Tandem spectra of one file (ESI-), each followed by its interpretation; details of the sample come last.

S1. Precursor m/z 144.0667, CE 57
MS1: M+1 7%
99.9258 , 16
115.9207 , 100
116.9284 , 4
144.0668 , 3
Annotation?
Best ion formula, uncertain: C6H10NO3-. Possibly formed in the source. Some main peaks are unassigned, so the spectrum may be mixed. It comes off at 456 s.

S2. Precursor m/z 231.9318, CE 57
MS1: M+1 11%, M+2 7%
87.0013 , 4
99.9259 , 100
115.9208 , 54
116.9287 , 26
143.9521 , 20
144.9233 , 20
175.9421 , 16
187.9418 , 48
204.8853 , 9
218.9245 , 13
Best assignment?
Reads as inorganic or metal-containing ion. It comes off at 454 s.

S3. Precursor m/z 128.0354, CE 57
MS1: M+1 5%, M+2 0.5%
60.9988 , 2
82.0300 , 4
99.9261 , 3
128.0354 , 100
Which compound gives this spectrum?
Composition C5H6NO3-; not identified further. It comes off at 456 s.

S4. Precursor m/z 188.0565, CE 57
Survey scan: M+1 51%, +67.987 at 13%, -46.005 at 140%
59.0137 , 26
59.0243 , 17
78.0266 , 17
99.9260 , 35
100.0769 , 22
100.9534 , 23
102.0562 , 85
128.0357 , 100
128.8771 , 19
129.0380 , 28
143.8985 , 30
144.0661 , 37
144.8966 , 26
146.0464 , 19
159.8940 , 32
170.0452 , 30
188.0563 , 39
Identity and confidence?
Neutral losses: H2O to 170.0452, CO2 to 144.0661, C2H4O2 to 128.0357, C3H2O3 to 102.0562. It comes off at 457 s.

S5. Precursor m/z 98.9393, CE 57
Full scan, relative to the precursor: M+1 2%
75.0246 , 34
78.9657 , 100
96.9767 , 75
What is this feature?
Reads as inorganic or metal-containing ion. A better scan would help confirm this. It comes off at 455 s.

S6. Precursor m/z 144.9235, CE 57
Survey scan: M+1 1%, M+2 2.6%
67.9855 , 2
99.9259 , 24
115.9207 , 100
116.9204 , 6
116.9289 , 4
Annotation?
Reads as inorganic or metal-containing ion. It comes off at 457 s.

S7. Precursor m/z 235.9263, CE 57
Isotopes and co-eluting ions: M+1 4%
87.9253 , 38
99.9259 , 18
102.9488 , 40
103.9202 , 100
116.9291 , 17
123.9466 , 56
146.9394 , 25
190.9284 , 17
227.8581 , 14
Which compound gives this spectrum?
Reads as inorganic or metal-containing ion. It comes off at 455 s.

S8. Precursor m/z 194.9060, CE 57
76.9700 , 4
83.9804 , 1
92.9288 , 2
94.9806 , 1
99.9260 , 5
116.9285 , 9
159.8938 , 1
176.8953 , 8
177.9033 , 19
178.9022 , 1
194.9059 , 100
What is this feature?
Reads as inorganic or metal-containing ion. It comes off at 454 s.

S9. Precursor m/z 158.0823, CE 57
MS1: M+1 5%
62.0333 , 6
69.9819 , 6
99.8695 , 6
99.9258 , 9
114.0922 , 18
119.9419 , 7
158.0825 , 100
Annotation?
Best ion formula, uncertain: C7H12NO3-. It comes off at 458 s.

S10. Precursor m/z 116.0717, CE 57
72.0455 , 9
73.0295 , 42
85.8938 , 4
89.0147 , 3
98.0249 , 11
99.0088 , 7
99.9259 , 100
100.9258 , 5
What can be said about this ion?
Likely formula C5H11NO2 ([M-H]-, ion C5H10NO2-). The spectrum may be mixed. It comes off at 458 s.

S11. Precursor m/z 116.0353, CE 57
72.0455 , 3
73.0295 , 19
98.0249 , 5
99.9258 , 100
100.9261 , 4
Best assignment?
Composition C4H6NO3-; not identified further. Some main peaks are unassigned, so the spectrum may be mixed. The spectrum may be mixed. It comes off at 456 s.

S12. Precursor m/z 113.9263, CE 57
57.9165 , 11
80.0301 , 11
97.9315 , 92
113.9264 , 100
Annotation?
Reads as inorganic or metal-containing ion. It comes off at 458 s.

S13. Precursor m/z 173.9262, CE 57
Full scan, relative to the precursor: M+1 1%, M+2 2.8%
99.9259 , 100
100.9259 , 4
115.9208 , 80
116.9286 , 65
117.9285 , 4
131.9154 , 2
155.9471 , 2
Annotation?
Reads as metal adduct ion. It comes off at 457 s.

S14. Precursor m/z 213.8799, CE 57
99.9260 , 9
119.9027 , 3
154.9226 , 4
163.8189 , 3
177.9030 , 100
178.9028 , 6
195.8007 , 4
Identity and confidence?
Reads as inorganic or metal-containing ion. It comes off at 455 s.

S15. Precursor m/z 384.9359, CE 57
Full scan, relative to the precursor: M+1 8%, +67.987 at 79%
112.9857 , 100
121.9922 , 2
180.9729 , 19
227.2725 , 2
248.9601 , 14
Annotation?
Probably not a sample metabolite as such: salt cluster ion, C6O6F9Na2-. It comes off at 458 s.

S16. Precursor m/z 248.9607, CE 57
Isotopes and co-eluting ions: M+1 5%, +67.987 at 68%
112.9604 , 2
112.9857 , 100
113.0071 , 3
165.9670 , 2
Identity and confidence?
Reads as inorganic or metal-containing ion. It comes off at 456 s.

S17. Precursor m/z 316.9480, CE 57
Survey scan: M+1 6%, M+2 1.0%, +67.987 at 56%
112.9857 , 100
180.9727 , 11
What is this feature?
Probably not a sample metabolite as such: salt cluster ion, C5HO6F6Na2-. It comes off at 458 s.

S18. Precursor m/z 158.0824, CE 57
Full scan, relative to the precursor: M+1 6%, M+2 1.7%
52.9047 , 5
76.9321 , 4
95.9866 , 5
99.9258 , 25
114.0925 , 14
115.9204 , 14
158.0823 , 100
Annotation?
Best ion formula, uncertain: C7H12NO3-. It comes off at 453 s.

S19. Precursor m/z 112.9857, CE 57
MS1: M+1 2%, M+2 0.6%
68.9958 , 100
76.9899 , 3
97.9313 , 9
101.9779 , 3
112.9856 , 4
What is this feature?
Likely Trifluoroacetic acid, O=C(O)C(F)(F)F (C2HF3O2, [M-H]-). Likely class: Carboxylic acids and derivatives. It comes off at 454 s.
Possible structures for C2HF3O2 [M-H]- (probability): Trifluoroacetic acid, O=C(O)C(F)(F)F, p=0.72 | 2,2-difluoro-2-hydroxyacetyl fluoride, O=C(F)C(O)(F)F, p=0.05 | 3,3,4-trifluorodioxetane, FC1OOC1(F)F, p=0.04 | none of these, p=0.19
Peak formulas, by exact mass: 112.9856 C2F3O2- precursor | 68.9958 CF3- loss of CO2

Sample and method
Organism listed for the study: Eggerthella lenta
Acquired on: Thermo Q Exactive HF hybrid Orbitrap
Sample: sample: HR_2243_TP3i_1; time: 44; arg group: HR; chromatography: HILIC; ACQUITY UPLC BEH Amide (150 x 2.1mm,1.7um); material: Bacterial culture supernatant
Data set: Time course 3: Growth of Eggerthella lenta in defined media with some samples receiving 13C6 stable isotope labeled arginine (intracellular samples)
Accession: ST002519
